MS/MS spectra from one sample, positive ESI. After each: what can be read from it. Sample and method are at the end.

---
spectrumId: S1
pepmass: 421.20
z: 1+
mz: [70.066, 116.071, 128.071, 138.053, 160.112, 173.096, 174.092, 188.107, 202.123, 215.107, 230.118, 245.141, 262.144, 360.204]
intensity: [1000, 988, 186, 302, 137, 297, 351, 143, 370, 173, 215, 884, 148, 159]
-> Low-mass fragments fit 160.112 C11H14N+, 116.071 C5H10NO2+, 70.066 C4H8N+. Possible markers: 70.066 (proline immonium). Formula: undetermined. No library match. RT = 5.1 min

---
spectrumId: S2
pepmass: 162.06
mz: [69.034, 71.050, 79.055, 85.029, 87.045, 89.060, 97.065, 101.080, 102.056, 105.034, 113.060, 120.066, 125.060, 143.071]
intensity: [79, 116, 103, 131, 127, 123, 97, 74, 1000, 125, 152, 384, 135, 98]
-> Low-mass fragments fit 113.060 C6H9O2+, 102.056 C4H8NO2+, 97.065 C6H9O+, 89.060 C4H9O2+, 87.045 C4H7O2+, 85.029 C4H5O2+, 71.050 C4H7O+, 69.034 C4H5O+. Formula: undetermined. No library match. RT = 5.1 min

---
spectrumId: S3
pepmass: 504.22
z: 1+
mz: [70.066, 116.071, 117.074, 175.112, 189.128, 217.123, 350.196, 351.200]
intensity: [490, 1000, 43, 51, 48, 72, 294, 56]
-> Low-mass fragments fit 116.071 C5H10NO2+, 70.066 C4H8N+. Possible markers: 70.066 (proline immonium). Formula: undetermined. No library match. RT = 5.2 min

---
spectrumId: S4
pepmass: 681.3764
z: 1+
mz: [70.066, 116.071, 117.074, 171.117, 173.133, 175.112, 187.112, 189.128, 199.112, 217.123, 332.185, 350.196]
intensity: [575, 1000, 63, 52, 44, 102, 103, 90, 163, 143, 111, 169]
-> Low-mass fragments fit 171.117 C13H15+, 116.071 C5H10NO2+, 70.066 C4H8N+. Possible markers: 70.066 (proline immonium). Formula: undetermined. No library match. RT = 5.2 min

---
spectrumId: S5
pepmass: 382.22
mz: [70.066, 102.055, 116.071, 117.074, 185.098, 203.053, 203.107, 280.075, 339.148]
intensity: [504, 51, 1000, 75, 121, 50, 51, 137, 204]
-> Low-mass fragments fit 116.071 C5H10NO2+, 102.055 C4H8NO2+, 70.066 C4H8N+. Possible markers: 70.066 (proline immonium). Formula: undetermined. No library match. RT = 5.2 min

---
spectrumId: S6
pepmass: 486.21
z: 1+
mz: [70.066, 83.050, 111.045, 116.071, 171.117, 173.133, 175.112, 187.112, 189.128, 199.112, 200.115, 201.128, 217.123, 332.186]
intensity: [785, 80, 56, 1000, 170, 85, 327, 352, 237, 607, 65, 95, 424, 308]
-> Low-mass fragments fit 171.117 C13H15+, 116.071 C5H10NO2+, 111.045 C6H7O2+, 83.050 C5H7O+, 70.066 C4H8N+. Possible markers: 70.066 (proline immonium). Formula: undetermined. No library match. RT = 5.2 min

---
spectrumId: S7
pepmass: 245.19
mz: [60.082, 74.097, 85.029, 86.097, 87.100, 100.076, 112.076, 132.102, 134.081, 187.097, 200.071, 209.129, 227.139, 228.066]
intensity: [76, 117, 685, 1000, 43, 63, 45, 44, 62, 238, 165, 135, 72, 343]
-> Formula: undetermined. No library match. RT = 5.2 min

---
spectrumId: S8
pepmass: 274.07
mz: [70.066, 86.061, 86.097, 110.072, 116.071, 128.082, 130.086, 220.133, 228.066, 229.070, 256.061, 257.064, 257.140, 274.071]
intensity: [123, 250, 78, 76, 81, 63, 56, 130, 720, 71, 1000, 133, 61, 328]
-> Low-mass fragments fit 128.082 C5H10N3O+, 116.071 C5H10NO2+, 110.072 C5H8N3+, 86.097 C5H12N+, 86.061 C4H8NO+, 70.066 C4H8N+. Formula: undetermined. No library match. RT = 5.2 min

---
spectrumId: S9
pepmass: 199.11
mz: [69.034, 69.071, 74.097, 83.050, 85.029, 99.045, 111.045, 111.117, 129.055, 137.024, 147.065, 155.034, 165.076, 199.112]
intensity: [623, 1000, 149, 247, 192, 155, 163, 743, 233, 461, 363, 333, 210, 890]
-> Low-mass fragments fit 111.117 C8H15+, 111.045 C6H7O2+, 99.045 C5H7O2+, 85.029 C4H5O2+, 83.050 C5H7O+, 74.097 C4H12N+, 69.071 C5H9+, 69.034 C4H5O+. Formula: undetermined. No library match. RT = 5.2 min

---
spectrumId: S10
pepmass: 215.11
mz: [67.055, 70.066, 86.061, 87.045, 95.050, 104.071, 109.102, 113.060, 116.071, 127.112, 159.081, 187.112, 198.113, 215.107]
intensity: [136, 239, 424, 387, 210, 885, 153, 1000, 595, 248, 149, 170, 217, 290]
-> Low-mass fragments fit 116.071 C5H10NO2+, 113.060 C6H9O2+, 109.102 C8H13+, 95.050 C6H7O+, 87.045 C4H7O2+, 67.055 C5H7+. Formula: undetermined. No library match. RT = 5.2 min

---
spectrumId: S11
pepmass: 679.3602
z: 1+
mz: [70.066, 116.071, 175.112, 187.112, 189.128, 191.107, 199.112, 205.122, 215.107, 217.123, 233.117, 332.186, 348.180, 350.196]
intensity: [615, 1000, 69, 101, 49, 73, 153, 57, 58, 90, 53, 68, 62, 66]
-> Low-mass fragments fit 116.071 C5H10NO2+, 70.066 C4H8N+. Possible markers: 70.066 (proline immonium). Formula: undetermined. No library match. RT = 5.3 min

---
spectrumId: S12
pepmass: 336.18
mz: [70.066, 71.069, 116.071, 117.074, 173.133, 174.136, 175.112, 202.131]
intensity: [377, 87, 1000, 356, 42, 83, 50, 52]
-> Low-mass fragments fit 116.071 C5H10NO2+, 70.066 C4H8N+. Possible markers: 70.066 (proline immonium). Formula: undetermined. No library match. RT = 5.3 min

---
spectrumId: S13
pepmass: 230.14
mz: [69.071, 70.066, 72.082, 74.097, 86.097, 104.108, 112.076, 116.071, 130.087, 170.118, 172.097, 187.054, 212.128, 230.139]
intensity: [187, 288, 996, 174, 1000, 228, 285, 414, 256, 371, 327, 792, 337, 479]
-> Low-mass fragments fit 116.071 C5H10NO2+, 112.076 C6H10NO+, 104.108 C5H14NO+, 86.097 C5H12N+, 74.097 C4H12N+, 72.082 C4H10N+, 70.066 C4H8N+, 69.071 C5H9+. Possible markers: 104.108 (choline), 86.097 (leucine or isoleucine immonium), 70.066 (proline immonium). Formula: undetermined. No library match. RT = 5.3 min

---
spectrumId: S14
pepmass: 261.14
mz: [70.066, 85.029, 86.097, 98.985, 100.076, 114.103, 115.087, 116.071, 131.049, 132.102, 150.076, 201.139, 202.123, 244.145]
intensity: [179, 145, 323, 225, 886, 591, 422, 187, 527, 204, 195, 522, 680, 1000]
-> Low-mass fragments fit 116.071 C5H10NO2+, 115.087 C5H11N2O+, 114.103 C5H12N3+, 100.076 C5H10NO+, 86.097 C5H12N+, 70.066 C4H8N+. Possible markers: 86.097 (leucine or isoleucine immonium), 70.066 (proline immonium). Formula: undetermined. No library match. RT = 5.3 min

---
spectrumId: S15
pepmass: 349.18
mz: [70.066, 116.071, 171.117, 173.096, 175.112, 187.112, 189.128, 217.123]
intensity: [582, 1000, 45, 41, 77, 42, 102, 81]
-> Low-mass fragments fit 116.071 C5H10NO2+, 70.066 C4H8N+. Possible markers: 70.066 (proline immonium). Formula: undetermined. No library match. RT = 5.3 min

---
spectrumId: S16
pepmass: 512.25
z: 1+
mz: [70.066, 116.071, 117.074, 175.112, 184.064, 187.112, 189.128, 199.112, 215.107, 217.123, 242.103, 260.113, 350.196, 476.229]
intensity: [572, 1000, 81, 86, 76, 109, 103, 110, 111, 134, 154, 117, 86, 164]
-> Low-mass fragments fit 116.071 C5H10NO2+, 70.066 C4H8N+. Possible markers: 70.066 (proline immonium). Formula: undetermined. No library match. RT = 5.3 min

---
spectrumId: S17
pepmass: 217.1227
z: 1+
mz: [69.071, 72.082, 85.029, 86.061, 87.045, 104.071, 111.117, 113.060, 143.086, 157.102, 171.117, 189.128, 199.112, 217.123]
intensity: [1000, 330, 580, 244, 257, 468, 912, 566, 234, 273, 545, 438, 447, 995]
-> Low-mass fragments fit 171.117 C13H15+, 157.102 C12H13+, 143.086 C11H11+, 113.060 C6H9O2+, 111.117 C8H15+, 87.045 C4H7O2+, 85.029 C4H5O2+, 72.082 C4H10N+, 69.071 C5H9+. Formula: undetermined. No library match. RT = 5.3 min

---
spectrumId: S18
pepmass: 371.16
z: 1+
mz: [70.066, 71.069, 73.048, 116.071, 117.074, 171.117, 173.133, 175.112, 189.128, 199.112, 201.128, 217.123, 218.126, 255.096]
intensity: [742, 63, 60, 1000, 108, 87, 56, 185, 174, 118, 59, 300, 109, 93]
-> Low-mass fragments fit 171.117 C13H15+, 116.071 C5H10NO2+, 70.066 C4H8N+. Possible markers: 70.066 (proline immonium). Formula: undetermined. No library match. RT = 5.3 min

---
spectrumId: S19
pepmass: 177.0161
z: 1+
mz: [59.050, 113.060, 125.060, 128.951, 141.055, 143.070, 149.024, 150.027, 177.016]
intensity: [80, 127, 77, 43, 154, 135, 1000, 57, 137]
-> Formula: undetermined. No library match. RT = 5.3 min

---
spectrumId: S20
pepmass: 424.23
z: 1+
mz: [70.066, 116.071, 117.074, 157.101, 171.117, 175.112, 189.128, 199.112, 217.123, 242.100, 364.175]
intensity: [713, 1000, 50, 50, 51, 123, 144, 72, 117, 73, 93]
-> Low-mass fragments fit 171.117 C13H15+, 157.101 C12H13+, 116.071 C5H10NO2+, 70.066 C4H8N+. Possible markers: 70.066 (proline immonium). Formula: undetermined. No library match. RT = 5.3 min

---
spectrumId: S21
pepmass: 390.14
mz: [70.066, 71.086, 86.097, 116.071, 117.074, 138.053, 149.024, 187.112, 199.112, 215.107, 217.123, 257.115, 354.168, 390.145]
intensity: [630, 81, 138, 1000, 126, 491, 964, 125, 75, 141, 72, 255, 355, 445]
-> Low-mass fragments fit 116.071 C5H10NO2+, 86.097 C5H12N+, 71.086 C5H11+, 70.066 C4H8N+. Possible markers: 70.066 (proline immonium). Formula: undetermined. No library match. RT = 5.4 min

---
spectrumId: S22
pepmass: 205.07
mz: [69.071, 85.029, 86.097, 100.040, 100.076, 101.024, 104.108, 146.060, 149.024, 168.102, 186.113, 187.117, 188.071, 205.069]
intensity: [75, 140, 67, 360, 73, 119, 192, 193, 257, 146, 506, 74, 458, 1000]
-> Low-mass fragments fit 101.024 C4H5O3+, 100.076 C5H10NO+, 100.040 C4H6NO2+, 85.029 C4H5O2+, 69.071 C5H9+. Formula: undetermined. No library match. RT = 5.4 min

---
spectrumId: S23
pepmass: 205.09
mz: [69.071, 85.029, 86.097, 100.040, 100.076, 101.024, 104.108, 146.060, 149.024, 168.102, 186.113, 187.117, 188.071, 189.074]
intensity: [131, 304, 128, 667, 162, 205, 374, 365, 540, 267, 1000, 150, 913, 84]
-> Low-mass fragments fit 101.024 C4H5O3+, 85.029 C4H5O2+, 69.071 C5H9+. Formula: undetermined. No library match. RT = 5.4 min

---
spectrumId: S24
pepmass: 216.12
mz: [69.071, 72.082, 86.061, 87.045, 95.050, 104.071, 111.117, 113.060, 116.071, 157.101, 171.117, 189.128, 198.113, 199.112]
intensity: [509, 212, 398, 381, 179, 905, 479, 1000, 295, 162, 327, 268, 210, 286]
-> Low-mass fragments fit 104.071 C4H10NO2+, 72.082 C4H10N+. Formula: undetermined. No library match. RT = 5.4 min

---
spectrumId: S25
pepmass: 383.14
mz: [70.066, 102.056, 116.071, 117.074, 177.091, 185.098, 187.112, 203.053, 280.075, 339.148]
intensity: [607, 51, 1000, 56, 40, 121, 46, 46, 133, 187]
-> Low-mass fragments fit 116.071 C5H10NO2+, 102.056 C4H8NO2+, 70.066 C4H8N+. Possible markers: 70.066 (proline immonium). Formula: undetermined. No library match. RT = 5.4 min

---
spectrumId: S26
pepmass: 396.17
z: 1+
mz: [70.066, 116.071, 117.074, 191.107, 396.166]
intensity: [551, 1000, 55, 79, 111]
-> Low-mass fragments fit 116.071 C5H10NO2+, 70.066 C4H8N+. Possible markers: 70.066 (proline immonium). Formula: undetermined. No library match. RT = 5.4 min

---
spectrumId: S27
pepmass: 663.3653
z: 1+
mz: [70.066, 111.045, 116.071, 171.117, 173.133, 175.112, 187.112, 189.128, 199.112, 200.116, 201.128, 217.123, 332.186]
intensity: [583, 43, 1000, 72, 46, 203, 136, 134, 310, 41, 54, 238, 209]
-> Low-mass fragments fit 171.117 C13H15+, 116.071 C5H10NO2+, 70.066 C4H8N+. Possible markers: 70.066 (proline immonium). Formula: undetermined. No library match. RT = 5.4 min

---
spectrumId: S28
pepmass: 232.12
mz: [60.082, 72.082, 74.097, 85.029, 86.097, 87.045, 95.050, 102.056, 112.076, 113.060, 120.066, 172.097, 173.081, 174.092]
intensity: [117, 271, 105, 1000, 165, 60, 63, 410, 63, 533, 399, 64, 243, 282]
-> Low-mass fragments fit 120.066 C4H10NO3+, 113.060 C6H9O2+, 112.076 C6H10NO+, 102.056 C4H8NO2+, 95.050 C6H7O+, 87.045 C4H7O2+, 86.097 C5H12N+, 85.029 C4H5O2+, 74.097 C4H12N+, 72.082 C4H10N+, 60.082 C3H10N+. Possible markers: 86.097 (leucine or isoleucine immonium), 85.029 (the acylcarnitine marker). Formula: undetermined. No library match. RT = 5.4 min

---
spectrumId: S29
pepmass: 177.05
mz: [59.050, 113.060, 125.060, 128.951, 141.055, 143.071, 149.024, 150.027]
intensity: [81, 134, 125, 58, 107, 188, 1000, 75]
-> Formula: undetermined. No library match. RT = 5.4 min

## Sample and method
Sample origin: Aspergillus aculeatus
Acquired on: Q Exactive
Study: FAC-MS A terreus
